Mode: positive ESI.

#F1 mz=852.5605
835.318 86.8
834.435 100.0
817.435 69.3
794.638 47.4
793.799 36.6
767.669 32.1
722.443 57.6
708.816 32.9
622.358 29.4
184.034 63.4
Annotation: Best ion formula, uncertain: C43H83NO13P+. This ion alone may not settle the call. Eluted at 15.1 min.

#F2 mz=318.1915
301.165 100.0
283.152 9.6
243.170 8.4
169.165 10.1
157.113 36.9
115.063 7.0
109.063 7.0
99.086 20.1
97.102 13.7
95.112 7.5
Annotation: Best ion formula, uncertain: C15H28NO6+. A better scan would help confirm this. Eluted at 15.5 min.
Assigned peaks: 301.165 = C15H25O6+; 97.102 = C7H13+

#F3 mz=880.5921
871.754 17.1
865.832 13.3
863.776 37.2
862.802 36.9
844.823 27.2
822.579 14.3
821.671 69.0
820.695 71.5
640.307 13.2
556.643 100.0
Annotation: Best ion formula, uncertain: C45H87NO13P+. A better scan would help confirm this. Much of the strong signal is not assigned to this ion. Eluted at 17.3 min.

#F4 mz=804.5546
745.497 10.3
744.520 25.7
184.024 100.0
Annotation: A weak lead: PC 38:7, C46H78NO8P, [M+H]+. Eluted at 17.1 min.
Assigned peaks: 184.024 = C7H6NO5+

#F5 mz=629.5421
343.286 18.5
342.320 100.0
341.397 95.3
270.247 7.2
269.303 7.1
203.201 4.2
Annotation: Best ion formula, uncertain: C41H71O4+. What was isolated is the M+2 isotope of that ion. Eluted at 17.0 min.

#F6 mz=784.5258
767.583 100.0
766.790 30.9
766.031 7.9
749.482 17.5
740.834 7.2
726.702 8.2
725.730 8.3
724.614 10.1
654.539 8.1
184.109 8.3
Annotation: Best ion formula, uncertain: C46H75NO7P+. A better scan would help confirm this. Eluted at 14.6 min.

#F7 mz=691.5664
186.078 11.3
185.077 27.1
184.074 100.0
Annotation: Reads as inorganic or metal-containing ion. A better scan would help confirm this. Eluted at 17.1 min.

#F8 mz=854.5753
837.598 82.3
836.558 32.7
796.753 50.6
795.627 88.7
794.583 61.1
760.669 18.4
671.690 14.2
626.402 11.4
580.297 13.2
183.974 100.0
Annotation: Best ion formula, uncertain: C43H85NO13P+. This ion alone may not settle the call. Eluted at 16.7 min.

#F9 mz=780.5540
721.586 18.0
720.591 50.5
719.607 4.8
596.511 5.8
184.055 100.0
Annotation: Best ion formula, uncertain: C44H79NO8P+. A better scan would help confirm this. Much of the strong signal is not assigned to this ion. Eluted at 17.2 min.

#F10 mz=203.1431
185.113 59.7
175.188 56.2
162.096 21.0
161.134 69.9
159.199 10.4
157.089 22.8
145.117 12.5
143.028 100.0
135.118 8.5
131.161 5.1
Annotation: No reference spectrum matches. No formula scored well. Precursor loses C2H2O to 161.134. By mass alone: 135.118 C10H15+. Eluted at 14.6 min.

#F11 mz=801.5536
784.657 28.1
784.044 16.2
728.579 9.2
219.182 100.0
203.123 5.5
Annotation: [M+NH4]+ of C48H69N3O6; a weak lead is Irganox 3114, CC(C)(C)c1cc(Cn2c(=O)n(Cc3cc(C(C)(C)C)c(O)c(C(C)(C)C)c3)c(=O)n(Cc3cc(C(C)(C)C)c(O)c(C(C)(C)C)c3)c2=O)cc(C(C)(C)C)c1O or something close to it. A better scan would help confirm this. Eluted at 14.6 min.
Assigned peaks: 219.182 = C9H23N4O2+
Structure candidates for C48H69N3O6 [M+NH4]+, most likely first: 28% Irganox 3114, CC(C)(C)c1cc(Cn2c(=O)n(Cc3cc(C(C)(C)C)c(O)c(C(C)(C)C)c3)c(=O)n(Cc3cc(C(C)(C)C)c(O)c(C(C)(C)C)c3)c2=O)cc(C(C)(C)C)c1O; 72% not listed

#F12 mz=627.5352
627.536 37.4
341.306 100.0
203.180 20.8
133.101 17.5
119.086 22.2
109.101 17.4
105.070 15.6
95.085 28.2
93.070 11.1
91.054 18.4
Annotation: Best ion formula, uncertain: C41H71O4+. Eluted at 16.9 min.
Assigned peaks: 627.536 = precursor; 341.306 = C21H41O3+; 203.180 = C15H23+; 133.101 = C10H13+; 119.086 = C9H11+; 109.101 = C8H13+; 105.070 = C8H9+; 95.085 = C7H11+; 93.070 = C7H9+; 91.054 = C7H7+

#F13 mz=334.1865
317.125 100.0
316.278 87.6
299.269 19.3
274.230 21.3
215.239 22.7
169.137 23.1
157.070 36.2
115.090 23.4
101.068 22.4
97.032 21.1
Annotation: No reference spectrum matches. No formula scored well. Eluted at 15.7 min.

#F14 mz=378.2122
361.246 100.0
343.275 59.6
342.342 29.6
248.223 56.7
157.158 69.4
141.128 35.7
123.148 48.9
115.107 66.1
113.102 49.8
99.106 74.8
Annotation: Best ion formula, uncertain: C17H32NO8+. A better scan would help confirm this. Eluted at 16.1 min.

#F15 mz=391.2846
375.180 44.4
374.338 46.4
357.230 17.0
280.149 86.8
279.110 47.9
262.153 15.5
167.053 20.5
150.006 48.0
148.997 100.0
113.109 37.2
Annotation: Best ion formula, uncertain: C24H39O4+. A better scan would help confirm this. Much of the strong signal is not assigned to this ion. Eluted at 15.6 min.

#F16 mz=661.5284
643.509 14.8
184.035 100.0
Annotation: Composition C36H74N2O6P+; not identified further. A better scan would help confirm this. Eluted at 14.9 min.

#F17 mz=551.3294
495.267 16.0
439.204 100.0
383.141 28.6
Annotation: Tentatively bis(2,4-ditert-butylphenyl) phenyl phosphate, CC(C)(C)c1ccc(OP(=O)(Oc2ccccc2)Oc2ccc(C(C)(C)C)cc2C(C)(C)C)c(C(C)(C)C)c1 (C34H47O4P, [M+H]+). Class: Organic phosphoric acids and derivatives. Eluted at 15.2 min.
Assigned peaks: 495.267 = C30H40O4P+; 439.204 = C26H32O4P+; 383.141 = C22H24O4P+
Structure candidates for C34H47O4P [M+H]+, most likely first: 55% bis(2,4-ditert-butylphenyl) phenyl phosphate, CC(C)(C)c1ccc(OP(=O)(Oc2ccccc2)Oc2ccc(C(C)(C)C)cc2C(C)(C)C)c(C(C)(C)C)c1; 45% not listed

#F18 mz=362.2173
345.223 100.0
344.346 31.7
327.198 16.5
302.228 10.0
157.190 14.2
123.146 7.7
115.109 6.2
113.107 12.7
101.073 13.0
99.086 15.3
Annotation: Composition C17H32NO7+; not identified further. A better scan would help confirm this. Eluted at 15.0 min.

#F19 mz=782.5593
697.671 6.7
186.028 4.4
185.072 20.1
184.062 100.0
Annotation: Best ion formula, uncertain: C44H79NO8P+. What was isolated is the M+2 isotope of that ion. Eluted at 16.2 min.

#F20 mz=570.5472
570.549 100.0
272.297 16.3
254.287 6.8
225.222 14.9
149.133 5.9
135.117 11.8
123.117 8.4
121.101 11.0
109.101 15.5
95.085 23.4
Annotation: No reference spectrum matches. No formula scored well. By mass alone: 149.133 C11H17+, 135.117 C10H15+, 123.117 C9H15+, 121.101 C9H13+, 109.101 C8H13+, 95.085 C7H11+. Eluted at 16.0 min.

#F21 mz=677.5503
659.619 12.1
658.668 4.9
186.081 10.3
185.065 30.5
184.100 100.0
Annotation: Best ion formula, uncertain: C37H76N2O6P+. What was isolated is the M+2 isotope of that ion. Eluted at 15.9 min.

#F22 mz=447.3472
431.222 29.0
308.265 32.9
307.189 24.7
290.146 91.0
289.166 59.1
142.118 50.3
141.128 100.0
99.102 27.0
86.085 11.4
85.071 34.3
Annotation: Best ion formula, uncertain: C28H47O4+. Much of the strong signal is not assigned to this ion. Eluted at 15.5 min.

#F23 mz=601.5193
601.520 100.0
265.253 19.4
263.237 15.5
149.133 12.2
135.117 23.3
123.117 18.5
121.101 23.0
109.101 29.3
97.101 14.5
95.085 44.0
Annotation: C39H69O4+; most likely C39H70O5 as [M+H-H2O]+. No structure assigned. Eluted at 15.3 min.
Assigned peaks: 601.520 = precursor; 265.253 = C18H33O+; 263.237 = C18H31O+; 149.133 = C11H17+; 135.117 = C10H15+; 123.117 = C9H15+; 121.101 = C9H13+; 109.101 = C8H13+; 97.101 = C7H13+; 95.085 = C7H11+

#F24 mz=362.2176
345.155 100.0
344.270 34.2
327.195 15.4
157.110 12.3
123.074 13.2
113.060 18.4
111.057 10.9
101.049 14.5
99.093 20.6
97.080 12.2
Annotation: Composition C17H32NO7+; not identified further. A better scan would help confirm this. Eluted at 15.7 min.

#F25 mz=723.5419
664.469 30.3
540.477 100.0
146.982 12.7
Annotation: A weak lead: SM 34:2;O2, C39H77N2O6P, [M+Na]+. Eluted at 16.5 min.
Assigned peaks: 664.469 = C36H68NNaO6P+; 146.982 = C2H5NaO4P+

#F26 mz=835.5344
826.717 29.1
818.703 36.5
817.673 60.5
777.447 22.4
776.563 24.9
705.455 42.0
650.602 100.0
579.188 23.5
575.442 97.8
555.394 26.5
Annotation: Best ion formula, uncertain: C43H80O13P+. A better scan would help confirm this. Eluted at 15.2 min.

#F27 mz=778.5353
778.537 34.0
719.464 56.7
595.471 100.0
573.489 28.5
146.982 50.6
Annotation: Best ion formula, uncertain: C42H78NNaO8P+. Class: Glycerophospholipids. Eluted at 17.2 min.
Assigned peaks: 778.537 = precursor; 719.464 = C39H69NaO8P+; 573.489 = C37H65O4+; 146.982 = C2H5NaO4P+

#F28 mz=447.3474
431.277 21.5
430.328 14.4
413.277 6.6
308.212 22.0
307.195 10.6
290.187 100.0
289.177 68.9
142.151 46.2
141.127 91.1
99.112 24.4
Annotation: Best ion formula, uncertain: C28H47O4+. Eluted at 15.8 min.

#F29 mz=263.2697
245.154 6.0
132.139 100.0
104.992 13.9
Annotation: Best ion formula, uncertain: C14H35N2O2+. Eluted at 15.8 min.
Assigned peaks: 132.139 = C7H18NO+

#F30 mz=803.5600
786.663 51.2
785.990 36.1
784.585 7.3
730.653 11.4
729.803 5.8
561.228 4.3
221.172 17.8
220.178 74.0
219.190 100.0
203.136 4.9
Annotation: Best ion formula, uncertain: C48H73N4O6+. What was isolated is the M+2 isotope of that ion. Eluted at 14.7 min.

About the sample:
Organism: Homo sapiens
MS platform: LTQ Velos ETD
Clinical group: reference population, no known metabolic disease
Method: LC-MS/MS lipidomics positive mode
Material: blood plasma
Study: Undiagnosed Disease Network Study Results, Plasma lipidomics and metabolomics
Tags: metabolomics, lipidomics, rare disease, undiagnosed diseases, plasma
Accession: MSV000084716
